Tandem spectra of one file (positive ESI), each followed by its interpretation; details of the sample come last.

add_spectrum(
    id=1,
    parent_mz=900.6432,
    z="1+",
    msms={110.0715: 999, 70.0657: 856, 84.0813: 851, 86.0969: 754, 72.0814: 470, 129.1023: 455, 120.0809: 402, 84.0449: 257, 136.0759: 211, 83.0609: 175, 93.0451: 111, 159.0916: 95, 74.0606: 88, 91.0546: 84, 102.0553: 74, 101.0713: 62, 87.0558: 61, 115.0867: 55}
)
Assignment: By mass alone: 159.0916 C10H11N2+, 120.0809 C8H10N+, 115.0867 C5H11N2O+, 110.0715 C5H8N3+, 102.0553 C4H8NO2+, 101.0713 C4H9N2O+, 93.0451 C5H5N2+, 91.0546 C7H7+, 87.0558 C3H7N2O+, 86.0969 C5H12N+, 84.0813 C5H10N+, 84.0449 C4H6NO+, 83.0609 C4H7N2+, 74.0606 C3H8NO+, 72.0814 C4H10N+, 70.0657 C4H8N+. Often a marker: 120.0809 (phenylalanine immonium), 110.0715 (histidine immonium), 86.0969 (leucine or isoleucine immonium); isomers are possible. Observed at 6.0 min.

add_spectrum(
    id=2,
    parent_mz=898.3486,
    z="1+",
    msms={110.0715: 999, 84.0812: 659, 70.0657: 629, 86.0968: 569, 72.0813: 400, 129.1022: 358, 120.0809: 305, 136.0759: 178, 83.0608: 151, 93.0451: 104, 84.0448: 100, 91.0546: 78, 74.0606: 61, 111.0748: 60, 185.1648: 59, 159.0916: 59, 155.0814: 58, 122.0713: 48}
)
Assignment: By mass alone: 159.0916 C10H11N2+, 120.0809 C8H10N+, 110.0715 C5H8N3+, 93.0451 C5H5N2+, 91.0546 C7H7+, 86.0968 C5H12N+, 84.0812 C5H10N+, 84.0448 C4H6NO+, 83.0608 C4H7N2+, 74.0606 C3H8NO+, 72.0813 C4H10N+, 70.0657 C4H8N+. Often a marker: 120.0809 (phenylalanine immonium), 110.0715 (histidine immonium), 86.0968 (leucine or isoleucine immonium); isomers are possible. Observed at 6.0 min.

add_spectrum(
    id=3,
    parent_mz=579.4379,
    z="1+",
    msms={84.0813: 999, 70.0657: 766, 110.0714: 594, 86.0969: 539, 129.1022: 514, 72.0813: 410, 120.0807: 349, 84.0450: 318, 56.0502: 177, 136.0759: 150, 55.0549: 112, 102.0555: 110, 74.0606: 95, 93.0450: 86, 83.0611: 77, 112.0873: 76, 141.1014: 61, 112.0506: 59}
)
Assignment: By mass alone: 120.0807 C8H10N+, 112.0506 C4H6N3O+, 110.0714 C5H8N3+, 102.0555 C4H8NO2+, 93.0450 C5H5N2+, 86.0969 C5H12N+, 84.0813 C5H10N+, 84.0450 C4H6NO+, 83.0611 C4H7N2+, 74.0606 C3H8NO+, 72.0813 C4H10N+, 70.0657 C4H8N+, 56.0502 C3H6N+, 55.0549 C4H7+. Often a marker: 120.0807 (phenylalanine immonium), 110.0714 (histidine immonium), 86.0969 (leucine or isoleucine immonium); isomers are possible. Observed at 6.1 min.

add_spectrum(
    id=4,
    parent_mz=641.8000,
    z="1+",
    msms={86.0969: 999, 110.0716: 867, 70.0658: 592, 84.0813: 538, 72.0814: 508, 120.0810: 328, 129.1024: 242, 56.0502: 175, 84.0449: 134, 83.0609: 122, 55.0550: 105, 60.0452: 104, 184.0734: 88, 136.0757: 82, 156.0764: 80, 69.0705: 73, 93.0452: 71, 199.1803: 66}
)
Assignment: By mass alone: 156.0764 C6H10N3O2+, 120.0810 C8H10N+, 93.0452 C5H5N2+, 86.0969 C5H12N+, 84.0813 C5H10N+, 84.0449 C4H6NO+, 83.0609 C4H7N2+, 72.0814 C4H10N+, 70.0658 C4H8N+, 69.0705 C5H9+, 60.0452 C2H6NO+, 56.0502 C3H6N+, 55.0550 C4H7+. Often a marker: 120.0810 (phenylalanine immonium), 84.0813 (lysine or pipecolate immonium), 70.0658 (proline immonium); isomers are possible. Observed at 5.8 min.

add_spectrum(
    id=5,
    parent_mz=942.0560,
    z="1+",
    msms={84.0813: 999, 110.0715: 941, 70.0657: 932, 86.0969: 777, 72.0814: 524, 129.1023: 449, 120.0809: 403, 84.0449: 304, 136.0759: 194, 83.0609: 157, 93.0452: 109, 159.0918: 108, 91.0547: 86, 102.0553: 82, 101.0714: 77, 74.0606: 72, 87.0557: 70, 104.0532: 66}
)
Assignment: By mass alone: 159.0918 C10H11N2+, 120.0809 C8H10N+, 110.0715 C5H8N3+, 102.0553 C4H8NO2+, 101.0714 C4H9N2O+, 93.0452 C5H5N2+, 91.0547 C7H7+, 87.0557 C3H7N2O+, 86.0969 C5H12N+, 84.0813 C5H10N+, 84.0449 C4H6NO+, 83.0609 C4H7N2+, 74.0606 C3H8NO+, 72.0814 C4H10N+, 70.0657 C4H8N+. Often a marker: 120.0809 (phenylalanine immonium), 110.0715 (histidine immonium), 84.0813 (lysine or pipecolate immonium); isomers are possible. Observed at 5.9 min.

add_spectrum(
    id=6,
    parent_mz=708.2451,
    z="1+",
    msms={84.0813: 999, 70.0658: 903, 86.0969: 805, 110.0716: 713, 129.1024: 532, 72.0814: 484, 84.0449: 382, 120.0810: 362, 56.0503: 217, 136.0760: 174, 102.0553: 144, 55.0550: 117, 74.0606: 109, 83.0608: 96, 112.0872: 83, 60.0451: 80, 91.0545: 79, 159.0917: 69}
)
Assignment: By mass alone: 159.0917 C10H11N2+, 120.0810 C8H10N+, 102.0553 C4H8NO2+, 91.0545 C7H7+, 86.0969 C5H12N+, 84.0813 C5H10N+, 84.0449 C4H6NO+, 83.0608 C4H7N2+, 74.0606 C3H8NO+, 72.0814 C4H10N+, 70.0658 C4H8N+, 60.0451 C2H6NO+, 56.0503 C3H6N+, 55.0550 C4H7+. Often a marker: 120.0810 (phenylalanine immonium), 86.0969 (leucine or isoleucine immonium), 84.0813 (lysine or pipecolate immonium); isomers are possible. Observed at 6.1 min.

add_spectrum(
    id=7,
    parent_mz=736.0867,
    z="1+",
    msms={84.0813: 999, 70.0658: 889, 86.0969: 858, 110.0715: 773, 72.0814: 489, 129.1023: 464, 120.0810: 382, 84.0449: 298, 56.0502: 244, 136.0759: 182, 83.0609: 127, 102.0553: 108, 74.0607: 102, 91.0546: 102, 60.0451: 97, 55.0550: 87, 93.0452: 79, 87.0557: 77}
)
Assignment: By mass alone: 120.0810 C8H10N+, 102.0553 C4H8NO2+, 93.0452 C5H5N2+, 91.0546 C7H7+, 87.0557 C3H7N2O+, 86.0969 C5H12N+, 84.0813 C5H10N+, 84.0449 C4H6NO+, 83.0609 C4H7N2+, 74.0607 C3H8NO+, 72.0814 C4H10N+, 70.0658 C4H8N+, 60.0451 C2H6NO+, 56.0502 C3H6N+, 55.0550 C4H7+. Often a marker: 120.0810 (phenylalanine immonium), 84.0813 (lysine or pipecolate immonium), 84.0449 (glutamate or glutamine fragment); isomers are possible. Observed at 6.1 min.

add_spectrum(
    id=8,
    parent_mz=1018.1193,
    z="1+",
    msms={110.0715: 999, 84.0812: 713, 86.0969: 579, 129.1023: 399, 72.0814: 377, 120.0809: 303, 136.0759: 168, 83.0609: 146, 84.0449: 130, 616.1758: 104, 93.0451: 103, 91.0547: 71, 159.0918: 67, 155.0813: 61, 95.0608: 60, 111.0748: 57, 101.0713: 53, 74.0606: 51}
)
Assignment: By mass alone: 159.0918 C10H11N2+, 120.0809 C8H10N+, 110.0715 C5H8N3+, 101.0713 C4H9N2O+, 95.0608 C5H7N2+, 93.0451 C5H5N2+, 91.0547 C7H7+, 86.0969 C5H12N+, 84.0812 C5H10N+, 84.0449 C4H6NO+, 83.0609 C4H7N2+, 74.0606 C3H8NO+, 72.0814 C4H10N+. Often a marker: 120.0809 (phenylalanine immonium), 110.0715 (histidine immonium), 84.0812 (lysine or pipecolate immonium); isomers are possible. Observed at 2.8 min.

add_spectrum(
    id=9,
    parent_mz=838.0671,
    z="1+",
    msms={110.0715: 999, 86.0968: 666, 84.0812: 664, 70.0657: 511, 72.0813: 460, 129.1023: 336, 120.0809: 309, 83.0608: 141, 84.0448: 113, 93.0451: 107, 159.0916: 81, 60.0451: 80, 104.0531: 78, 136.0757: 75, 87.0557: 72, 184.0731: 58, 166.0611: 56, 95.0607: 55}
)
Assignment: By mass alone: 159.0916 C10H11N2+, 120.0809 C8H10N+, 110.0715 C5H8N3+, 95.0607 C5H7N2+, 93.0451 C5H5N2+, 87.0557 C3H7N2O+, 86.0968 C5H12N+, 84.0812 C5H10N+, 84.0448 C4H6NO+, 83.0608 C4H7N2+, 72.0813 C4H10N+, 70.0657 C4H8N+, 60.0451 C2H6NO+. Often a marker: 120.0809 (phenylalanine immonium), 110.0715 (histidine immonium), 84.0812 (lysine or pipecolate immonium); isomers are possible. Observed at 5.8 min.

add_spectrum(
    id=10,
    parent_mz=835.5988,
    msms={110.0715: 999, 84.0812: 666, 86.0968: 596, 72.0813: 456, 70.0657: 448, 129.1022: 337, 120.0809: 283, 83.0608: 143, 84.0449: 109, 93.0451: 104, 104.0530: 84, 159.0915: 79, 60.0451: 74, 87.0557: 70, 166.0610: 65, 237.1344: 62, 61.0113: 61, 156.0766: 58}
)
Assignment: By mass alone: 159.0915 C10H11N2+, 156.0766 C6H10N3O2+, 120.0809 C8H10N+, 110.0715 C5H8N3+, 93.0451 C5H5N2+, 87.0557 C3H7N2O+, 86.0968 C5H12N+, 84.0812 C5H10N+, 84.0449 C4H6NO+, 83.0608 C4H7N2+, 72.0813 C4H10N+, 70.0657 C4H8N+, 60.0451 C2H6NO+. Often a marker: 120.0809 (phenylalanine immonium), 110.0715 (histidine immonium), 86.0968 (leucine or isoleucine immonium); isomers are possible. Observed at 6.0 min.

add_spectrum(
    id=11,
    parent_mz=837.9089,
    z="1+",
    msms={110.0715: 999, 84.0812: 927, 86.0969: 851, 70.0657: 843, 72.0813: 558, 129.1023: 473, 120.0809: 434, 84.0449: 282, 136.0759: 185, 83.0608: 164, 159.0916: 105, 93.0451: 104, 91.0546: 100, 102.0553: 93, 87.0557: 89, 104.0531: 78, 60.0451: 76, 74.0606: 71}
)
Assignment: By mass alone: 159.0916 C10H11N2+, 120.0809 C8H10N+, 110.0715 C5H8N3+, 102.0553 C4H8NO2+, 93.0451 C5H5N2+, 91.0546 C7H7+, 87.0557 C3H7N2O+, 86.0969 C5H12N+, 84.0812 C5H10N+, 84.0449 C4H6NO+, 83.0608 C4H7N2+, 74.0606 C3H8NO+, 72.0813 C4H10N+, 70.0657 C4H8N+, 60.0451 C2H6NO+. Often a marker: 120.0809 (phenylalanine immonium), 110.0715 (histidine immonium), 84.0812 (lysine or pipecolate immonium); isomers are possible. Observed at 5.9 min.

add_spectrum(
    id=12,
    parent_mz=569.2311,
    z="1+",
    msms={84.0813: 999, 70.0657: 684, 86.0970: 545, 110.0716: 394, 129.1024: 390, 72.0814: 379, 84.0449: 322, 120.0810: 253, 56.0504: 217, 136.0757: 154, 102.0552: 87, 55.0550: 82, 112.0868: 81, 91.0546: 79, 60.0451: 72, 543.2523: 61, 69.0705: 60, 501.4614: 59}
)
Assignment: By mass alone: 120.0810 C8H10N+, 112.0868 C5H10N3+, 102.0552 C4H8NO2+, 91.0546 C7H7+, 86.0970 C5H12N+, 84.0813 C5H10N+, 84.0449 C4H6NO+, 72.0814 C4H10N+, 70.0657 C4H8N+, 69.0705 C5H9+, 60.0451 C2H6NO+, 56.0504 C3H6N+, 55.0550 C4H7+. Often a marker: 120.0810 (phenylalanine immonium), 86.0970 (leucine or isoleucine immonium), 84.0813 (lysine or pipecolate immonium); isomers are possible. Observed at 6.1 min.

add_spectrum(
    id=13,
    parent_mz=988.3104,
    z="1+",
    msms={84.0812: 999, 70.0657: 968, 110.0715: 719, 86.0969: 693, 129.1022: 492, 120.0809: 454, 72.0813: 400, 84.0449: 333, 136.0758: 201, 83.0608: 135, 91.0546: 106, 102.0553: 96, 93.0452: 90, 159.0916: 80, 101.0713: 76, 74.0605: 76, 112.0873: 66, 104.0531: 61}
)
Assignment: By mass alone: 159.0916 C10H11N2+, 120.0809 C8H10N+, 110.0715 C5H8N3+, 102.0553 C4H8NO2+, 101.0713 C4H9N2O+, 93.0452 C5H5N2+, 91.0546 C7H7+, 86.0969 C5H12N+, 84.0812 C5H10N+, 84.0449 C4H6NO+, 83.0608 C4H7N2+, 74.0605 C3H8NO+, 72.0813 C4H10N+, 70.0657 C4H8N+. Often a marker: 120.0809 (phenylalanine immonium), 110.0715 (histidine immonium), 84.0812 (lysine or pipecolate immonium); isomers are possible. Observed at 6.0 min.

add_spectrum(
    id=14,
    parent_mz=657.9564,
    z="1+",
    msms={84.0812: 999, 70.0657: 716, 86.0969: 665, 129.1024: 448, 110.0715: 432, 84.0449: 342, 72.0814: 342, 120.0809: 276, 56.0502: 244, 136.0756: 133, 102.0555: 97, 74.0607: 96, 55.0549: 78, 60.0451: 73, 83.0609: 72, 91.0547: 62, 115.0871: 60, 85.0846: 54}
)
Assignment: By mass alone: 120.0809 C8H10N+, 115.0871 C5H11N2O+, 110.0715 C5H8N3+, 102.0555 C4H8NO2+, 91.0547 C7H7+, 86.0969 C5H12N+, 84.0812 C5H10N+, 84.0449 C4H6NO+, 83.0609 C4H7N2+, 74.0607 C3H8NO+, 72.0814 C4H10N+, 70.0657 C4H8N+, 60.0451 C2H6NO+, 56.0502 C3H6N+, 55.0549 C4H7+. Often a marker: 120.0809 (phenylalanine immonium), 110.0715 (histidine immonium), 86.0969 (leucine or isoleucine immonium); isomers are possible. Observed at 6.1 min.

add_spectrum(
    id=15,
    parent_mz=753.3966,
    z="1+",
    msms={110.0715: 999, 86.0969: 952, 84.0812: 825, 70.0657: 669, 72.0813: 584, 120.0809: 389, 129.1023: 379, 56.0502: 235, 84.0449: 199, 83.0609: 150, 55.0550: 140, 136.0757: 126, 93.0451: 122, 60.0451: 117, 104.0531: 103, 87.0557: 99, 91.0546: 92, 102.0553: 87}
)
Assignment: By mass alone: 120.0809 C8H10N+, 110.0715 C5H8N3+, 102.0553 C4H8NO2+, 93.0451 C5H5N2+, 91.0546 C7H7+, 87.0557 C3H7N2O+, 86.0969 C5H12N+, 84.0812 C5H10N+, 84.0449 C4H6NO+, 83.0609 C4H7N2+, 72.0813 C4H10N+, 70.0657 C4H8N+, 60.0451 C2H6NO+, 56.0502 C3H6N+, 55.0550 C4H7+. Often a marker: 120.0809 (phenylalanine immonium), 110.0715 (histidine immonium), 84.0812 (lysine or pipecolate immonium); isomers are possible. Observed at 5.7 min.

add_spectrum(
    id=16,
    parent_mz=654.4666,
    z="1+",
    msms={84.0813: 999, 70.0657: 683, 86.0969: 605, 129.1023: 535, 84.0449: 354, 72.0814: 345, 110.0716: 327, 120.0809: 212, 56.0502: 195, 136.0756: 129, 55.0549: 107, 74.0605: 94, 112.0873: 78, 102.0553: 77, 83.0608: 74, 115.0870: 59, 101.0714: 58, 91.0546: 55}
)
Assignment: By mass alone: 120.0809 C8H10N+, 115.0870 C5H11N2O+, 102.0553 C4H8NO2+, 101.0714 C4H9N2O+, 91.0546 C7H7+, 86.0969 C5H12N+, 84.0813 C5H10N+, 84.0449 C4H6NO+, 83.0608 C4H7N2+, 74.0605 C3H8NO+, 72.0814 C4H10N+, 70.0657 C4H8N+, 56.0502 C3H6N+, 55.0549 C4H7+. Often a marker: 120.0809 (phenylalanine immonium), 86.0969 (leucine or isoleucine immonium), 84.0813 (lysine or pipecolate immonium); isomers are possible. Formula candidates: C35H64N3O8+ 0.11. Observed at 6.1 min.

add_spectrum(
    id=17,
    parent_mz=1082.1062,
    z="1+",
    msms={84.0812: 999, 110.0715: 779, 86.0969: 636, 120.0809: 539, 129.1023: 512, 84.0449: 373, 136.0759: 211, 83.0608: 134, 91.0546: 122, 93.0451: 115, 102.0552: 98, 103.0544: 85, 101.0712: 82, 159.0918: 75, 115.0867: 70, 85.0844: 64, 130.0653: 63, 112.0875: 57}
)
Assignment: By mass alone: 159.0918 C10H11N2+, 130.0653 C9H8N+, 120.0809 C8H10N+, 115.0867 C5H11N2O+, 110.0715 C5H8N3+, 103.0544 C8H7+, 102.0552 C4H8NO2+, 101.0712 C4H9N2O+, 93.0451 C5H5N2+, 91.0546 C7H7+, 86.0969 C5H12N+, 84.0812 C5H10N+, 84.0449 C4H6NO+, 83.0608 C4H7N2+. Often a marker: 120.0809 (phenylalanine immonium), 110.0715 (histidine immonium), 86.0969 (leucine or isoleucine immonium); isomers are possible. Observed at 6.0 min.

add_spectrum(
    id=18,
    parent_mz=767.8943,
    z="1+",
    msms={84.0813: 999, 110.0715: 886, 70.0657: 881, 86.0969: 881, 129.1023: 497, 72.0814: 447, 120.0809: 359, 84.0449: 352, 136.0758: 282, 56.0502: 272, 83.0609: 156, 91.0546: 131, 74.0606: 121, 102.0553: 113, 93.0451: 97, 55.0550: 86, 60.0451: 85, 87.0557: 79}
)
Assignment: By mass alone: 120.0809 C8H10N+, 110.0715 C5H8N3+, 102.0553 C4H8NO2+, 93.0451 C5H5N2+, 91.0546 C7H7+, 87.0557 C3H7N2O+, 86.0969 C5H12N+, 84.0813 C5H10N+, 84.0449 C4H6NO+, 83.0609 C4H7N2+, 74.0606 C3H8NO+, 72.0814 C4H10N+, 70.0657 C4H8N+, 60.0451 C2H6NO+, 56.0502 C3H6N+, 55.0550 C4H7+. Often a marker: 120.0809 (phenylalanine immonium), 110.0715 (histidine immonium), 86.0969 (leucine or isoleucine immonium); isomers are possible. Observed at 6.1 min.

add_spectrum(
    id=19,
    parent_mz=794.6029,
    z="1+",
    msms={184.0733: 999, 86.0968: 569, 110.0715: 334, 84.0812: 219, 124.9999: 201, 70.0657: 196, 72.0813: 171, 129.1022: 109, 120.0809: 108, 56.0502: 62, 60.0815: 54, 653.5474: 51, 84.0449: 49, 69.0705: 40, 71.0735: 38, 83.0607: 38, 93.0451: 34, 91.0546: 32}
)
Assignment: Ion C46H85NO7P+, likely [M+H]+ of C46H84NO7P; structure open. Estimated probability 0.84. Observed at 5.7 min.
Peaks: m/z 184.0733 C5H15NO4P+ | m/z 124.9999 C2H6O4P+ | m/z 120.0809 C8H10N+ | m/z 86.0968 C5H12N+ | m/z 84.0812 C5H10N+ | m/z 84.0449 C4H6NO+ | m/z 72.0813 C4H10N+ | m/z 70.0657 C4H8N+ | m/z 69.0705 C5H9+ | m/z 60.0815 C3H10N+ | m/z 56.0502 C3H6N+

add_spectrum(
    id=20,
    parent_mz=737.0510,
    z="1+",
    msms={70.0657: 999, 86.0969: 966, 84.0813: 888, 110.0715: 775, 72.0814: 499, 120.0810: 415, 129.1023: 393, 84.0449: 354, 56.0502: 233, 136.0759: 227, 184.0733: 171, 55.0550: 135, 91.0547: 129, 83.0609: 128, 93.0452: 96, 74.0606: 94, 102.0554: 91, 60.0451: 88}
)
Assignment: By mass alone: 120.0810 C8H10N+, 110.0715 C5H8N3+, 102.0554 C4H8NO2+, 93.0452 C5H5N2+, 91.0547 C7H7+, 86.0969 C5H12N+, 84.0813 C5H10N+, 84.0449 C4H6NO+, 83.0609 C4H7N2+, 74.0606 C3H8NO+, 72.0814 C4H10N+, 70.0657 C4H8N+, 60.0451 C2H6NO+, 56.0502 C3H6N+, 55.0550 C4H7+. Often a marker: 120.0810 (phenylalanine immonium), 110.0715 (histidine immonium), 84.0813 (lysine or pipecolate immonium); isomers are possible. Observed at 5.9 min.

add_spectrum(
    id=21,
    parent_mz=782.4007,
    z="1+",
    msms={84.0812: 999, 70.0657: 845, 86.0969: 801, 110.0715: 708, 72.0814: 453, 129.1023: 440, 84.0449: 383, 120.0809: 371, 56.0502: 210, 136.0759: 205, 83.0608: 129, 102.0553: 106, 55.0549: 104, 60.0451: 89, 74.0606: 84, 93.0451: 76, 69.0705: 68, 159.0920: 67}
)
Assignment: By mass alone: 159.0920 C10H11N2+, 120.0809 C8H10N+, 110.0715 C5H8N3+, 102.0553 C4H8NO2+, 93.0451 C5H5N2+, 86.0969 C5H12N+, 84.0812 C5H10N+, 84.0449 C4H6NO+, 83.0608 C4H7N2+, 74.0606 C3H8NO+, 72.0814 C4H10N+, 70.0657 C4H8N+, 69.0705 C5H9+, 60.0451 C2H6NO+, 56.0502 C3H6N+, 55.0549 C4H7+. Often a marker: 120.0809 (phenylalanine immonium), 110.0715 (histidine immonium), 84.0812 (lysine or pipecolate immonium); isomers are possible. Observed at 6.1 min.

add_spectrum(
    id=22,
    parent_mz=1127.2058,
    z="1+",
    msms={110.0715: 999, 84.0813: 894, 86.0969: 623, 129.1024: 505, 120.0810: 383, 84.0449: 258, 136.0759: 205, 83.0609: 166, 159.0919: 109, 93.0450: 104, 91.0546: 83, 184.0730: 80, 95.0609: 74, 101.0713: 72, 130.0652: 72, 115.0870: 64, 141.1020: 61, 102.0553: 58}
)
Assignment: By mass alone: 159.0919 C10H11N2+, 130.0652 C9H8N+, 120.0810 C8H10N+, 115.0870 C5H11N2O+, 102.0553 C4H8NO2+, 101.0713 C4H9N2O+, 95.0609 C5H7N2+, 93.0450 C5H5N2+, 91.0546 C7H7+, 86.0969 C5H12N+, 84.0813 C5H10N+, 84.0449 C4H6NO+, 83.0609 C4H7N2+. Often a marker: 120.0810 (phenylalanine immonium), 84.0813 (lysine or pipecolate immonium), 84.0449 (glutamate or glutamine fragment); isomers are possible. Observed at 5.8 min.

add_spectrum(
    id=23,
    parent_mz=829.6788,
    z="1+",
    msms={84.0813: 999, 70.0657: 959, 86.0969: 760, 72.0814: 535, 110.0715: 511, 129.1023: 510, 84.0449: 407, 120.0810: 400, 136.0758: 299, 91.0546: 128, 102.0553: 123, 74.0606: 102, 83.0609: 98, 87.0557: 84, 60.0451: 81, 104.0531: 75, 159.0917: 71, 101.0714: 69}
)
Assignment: By mass alone: 159.0917 C10H11N2+, 120.0810 C8H10N+, 102.0553 C4H8NO2+, 101.0714 C4H9N2O+, 91.0546 C7H7+, 87.0557 C3H7N2O+, 86.0969 C5H12N+, 84.0813 C5H10N+, 84.0449 C4H6NO+, 83.0609 C4H7N2+, 74.0606 C3H8NO+, 72.0814 C4H10N+, 70.0657 C4H8N+, 60.0451 C2H6NO+. Often a marker: 120.0810 (phenylalanine immonium), 86.0969 (leucine or isoleucine immonium), 84.0813 (lysine or pipecolate immonium); isomers are possible. Observed at 6.1 min.

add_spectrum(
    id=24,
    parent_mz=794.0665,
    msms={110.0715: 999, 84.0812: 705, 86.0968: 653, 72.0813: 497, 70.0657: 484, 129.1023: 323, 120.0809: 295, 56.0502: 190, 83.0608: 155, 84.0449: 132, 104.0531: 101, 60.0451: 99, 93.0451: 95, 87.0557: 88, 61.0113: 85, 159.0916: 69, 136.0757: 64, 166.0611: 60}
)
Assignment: By mass alone: 159.0916 C10H11N2+, 120.0809 C8H10N+, 110.0715 C5H8N3+, 93.0451 C5H5N2+, 87.0557 C3H7N2O+, 86.0968 C5H12N+, 84.0812 C5H10N+, 84.0449 C4H6NO+, 83.0608 C4H7N2+, 72.0813 C4H10N+, 70.0657 C4H8N+, 60.0451 C2H6NO+, 56.0502 C3H6N+. Often a marker: 120.0809 (phenylalanine immonium), 110.0715 (histidine immonium), 86.0968 (leucine or isoleucine immonium); isomers are possible. Observed at 6.0 min.

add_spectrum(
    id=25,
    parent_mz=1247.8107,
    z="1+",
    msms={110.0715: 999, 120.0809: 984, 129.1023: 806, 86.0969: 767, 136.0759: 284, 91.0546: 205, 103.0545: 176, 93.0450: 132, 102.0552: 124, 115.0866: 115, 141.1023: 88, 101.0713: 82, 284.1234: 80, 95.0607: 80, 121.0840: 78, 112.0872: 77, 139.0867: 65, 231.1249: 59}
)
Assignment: By mass alone: 120.0809 C8H10N+, 115.0866 C5H11N2O+, 112.0872 C5H10N3+, 110.0715 C5H8N3+, 103.0545 C8H7+, 102.0552 C4H8NO2+, 101.0713 C4H9N2O+, 95.0607 C5H7N2+, 93.0450 C5H5N2+, 91.0546 C7H7+, 86.0969 C5H12N+. Often a marker: 120.0809 (phenylalanine immonium), 110.0715 (histidine immonium), 91.0546 (benzyl or tropylium); isomers are possible. Observed at 6.0 min.

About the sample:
Sample origin: Golden Syrian hamster
MS platform: Q Exactive Plus
Method: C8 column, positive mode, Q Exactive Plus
Treatment: no antibiotics
Health: infected with Leishmania donovani
Material: spleen
Project: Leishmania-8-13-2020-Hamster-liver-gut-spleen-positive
